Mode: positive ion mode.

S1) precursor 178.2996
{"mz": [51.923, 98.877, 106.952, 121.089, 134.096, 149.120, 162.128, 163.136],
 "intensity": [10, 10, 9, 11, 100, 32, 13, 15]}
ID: Unknown. tR 18.8 min.

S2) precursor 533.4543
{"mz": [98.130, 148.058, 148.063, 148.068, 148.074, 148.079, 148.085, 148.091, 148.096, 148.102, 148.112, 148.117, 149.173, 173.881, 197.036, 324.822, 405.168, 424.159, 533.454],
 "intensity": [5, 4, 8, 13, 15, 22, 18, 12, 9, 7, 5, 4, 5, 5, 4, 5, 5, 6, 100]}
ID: Fragments with one fitting formula: 148.112 C10H14N+. tR 18.9 min.

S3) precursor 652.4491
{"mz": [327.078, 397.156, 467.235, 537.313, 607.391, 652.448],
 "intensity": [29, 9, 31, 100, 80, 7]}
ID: Precursor loses C2H7N to 607.391. Candidate ion formulas, none certain: C40H63NO4P+, score 0.34. tR 18.8 min.

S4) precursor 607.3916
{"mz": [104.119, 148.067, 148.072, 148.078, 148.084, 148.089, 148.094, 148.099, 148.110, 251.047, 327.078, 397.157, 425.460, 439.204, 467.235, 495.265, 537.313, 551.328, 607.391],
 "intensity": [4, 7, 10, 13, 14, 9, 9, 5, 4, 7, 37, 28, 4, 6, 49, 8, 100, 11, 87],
 "ann": ["", "", "", "", "", "", "", "", "", "C12H12O4P+", "C18H16O4P+", "C23H26O4P+", "", "C26H32O4P+", "C28H36O4P+", "C30H40O4P+", "C33H46O4P+ (C5H10 lost)", "C34H48O4P+ (C4H8 lost)", "C38H56O4P+ precursor"]}
ID: C38H56O4P+; most likely C38H55O4P as [M+H]+. No structure assigned. Likely class: Organic phosphoric acids and derivatives. tR 18.8 min.

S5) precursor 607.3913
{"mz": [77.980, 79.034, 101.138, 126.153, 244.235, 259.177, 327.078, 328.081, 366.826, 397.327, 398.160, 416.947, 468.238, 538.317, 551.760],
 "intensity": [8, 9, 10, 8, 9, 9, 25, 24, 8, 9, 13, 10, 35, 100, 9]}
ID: Ion formula probably C38H56O4P+. This ion alone may not settle the call. tR 18.9 min.

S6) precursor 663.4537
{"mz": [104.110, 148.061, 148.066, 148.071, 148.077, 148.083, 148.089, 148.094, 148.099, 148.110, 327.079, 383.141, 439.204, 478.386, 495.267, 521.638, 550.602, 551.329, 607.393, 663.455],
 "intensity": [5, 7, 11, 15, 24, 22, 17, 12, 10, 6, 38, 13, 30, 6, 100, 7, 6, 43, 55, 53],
 "ann": ["", "", "", "", "", "", "", "", "", "", "C18H16O4P+", "C22H24O4P+", "", "", "C30H40O4P+", "", "", "C34H48O4P+", "", "C42H64O4P+ precursor"]}
ID: Tentatively Tris(2,4-di-tert-butylphenyl)phosphate, CC(C)(C)c1ccc(OP(=O)(Oc2ccc(C(C)(C)C)cc2C(C)(C)C)Oc2ccc(C(C)(C)C)cc2C(C)(C)C)c(C(C)(C)C)c1 or a related isomer (C42H63O4P, [M+H]+). Likely class: Organic phosphoric acids and derivatives. tR 18.8 min.
Possible structures for C42H63O4P [M+H]+ (probability): Tris(2,4-di-tert-butylphenyl)phosphate, CC(C)(C)c1ccc(OP(=O)(Oc2ccc(C(C)(C)C)cc2C(C)(C)C)Oc2ccc(C(C)(C)C)cc2C(C)(C)C)c(C(C)(C)C)c1 0.18; tris(3,5-ditert-butylphenyl) phosphate, CC(C)(C)c1cc(OP(=O)(Oc2cc(C(C)(C)C)cc(C(C)(C)C)c2)Oc2cc(C(C)(C)C)cc(C(C)(C)C)c2)cc(C(C)(C)C)c1 0.08; tris(2,5-ditert-butylphenyl) phosphate, CC(C)(C)c1ccc(C(C)(C)C)c(OP(=O)(Oc2cc(C(C)(C)C)ccc2C(C)(C)C)Oc2cc(C(C)(C)C)ccc2C(C)(C)C)c1 0.06; tris[2-(2,4,4-trimethylpentan-2-yl)phenyl] phosphate, CC(C)(C)CC(C)(C)c1ccccc1OP(=O)(Oc1ccccc1C(C)(C)CC(C)(C)C)Oc1ccccc1C(C)(C)CC(C)(C)C 0.04; something else 0.64

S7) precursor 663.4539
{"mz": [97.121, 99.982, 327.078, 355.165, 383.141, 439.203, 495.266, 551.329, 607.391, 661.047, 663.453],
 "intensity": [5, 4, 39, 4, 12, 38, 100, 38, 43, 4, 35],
 "ann": ["", "", "C18H16O4P+", "", "C22H24O4P+", "C26H32O4P+", "C30H40O4P+", "C34H48O4P+", "C38H56O4P+ (C4H8 lost)", "", "C42H64O4P+ precursor"]}
ID: [M+H]+ of C42H63O4P, probably Tris(2,4-di-tert-butylphenyl)phosphate, CC(C)(C)c1ccc(OP(=O)(Oc2ccc(C(C)(C)C)cc2C(C)(C)C)Oc2ccc(C(C)(C)C)cc2C(C)(C)C)c(C(C)(C)C)c1. Likely class: Organic phosphoric acids and derivatives. tR 18.7 min.
Possible structures for C42H63O4P [M+H]+ (probability): Tris(2,4-di-tert-butylphenyl)phosphate, CC(C)(C)c1ccc(OP(=O)(Oc2ccc(C(C)(C)C)cc2C(C)(C)C)Oc2ccc(C(C)(C)C)cc2C(C)(C)C)c(C(C)(C)C)c1 0.77; tris(3,5-ditert-butylphenyl) phosphate, CC(C)(C)c1cc(OP(=O)(Oc2cc(C(C)(C)C)cc(C(C)(C)C)c2)Oc2cc(C(C)(C)C)cc(C(C)(C)C)c2)cc(C(C)(C)C)c1 0.04; something else 0.19

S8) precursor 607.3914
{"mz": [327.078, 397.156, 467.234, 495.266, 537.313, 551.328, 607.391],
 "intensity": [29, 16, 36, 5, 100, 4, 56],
 "ann": ["C18H16O4P+", "C23H26O4P+", "C28H36O4P+", "C30H40O4P+", "C33H46O4P+ (C5H10 lost)", "C34H48O4P+ (C4H8 lost)", "C38H56O4P+ precursor"]}
ID: C38H56O4P+; most likely C38H55O4P as [M+H]+. No structure assigned. Likely class: Organic phosphoric acids and derivatives. tR 18.9 min.
Possible structures for C38H55O4P [M+H]+ (probability): CCC(C)(C)c1ccc(OP(=O)(Oc2ccccc2)Oc2ccc(C(C)(C)CC)cc2C(C)(C)CC)c(C(C)(C)CC)c1 (in silico) 0.10; CCC(C)(C)c1ccc(OP(=O)(Oc2ccc(C(C)(C)CC)cc2)Oc2ccc(C(C)(C)CC)cc2C(C)(C)CC)cc1 (in silico) 0.06; something else 0.84

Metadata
Source: Escherichia coli
Acquired on: Orbitrap Fusion Lumos
Preparation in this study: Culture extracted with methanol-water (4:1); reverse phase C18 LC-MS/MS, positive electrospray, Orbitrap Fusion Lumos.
Extract: methanol-water (4:1)
Material: bacterial culture
Bile acid set: unconjugated (CD)
Treatment: untreated
Strain: BL21(DE3)
Genotype: expressing Bifidobacterium bile salt hydrolase
Method: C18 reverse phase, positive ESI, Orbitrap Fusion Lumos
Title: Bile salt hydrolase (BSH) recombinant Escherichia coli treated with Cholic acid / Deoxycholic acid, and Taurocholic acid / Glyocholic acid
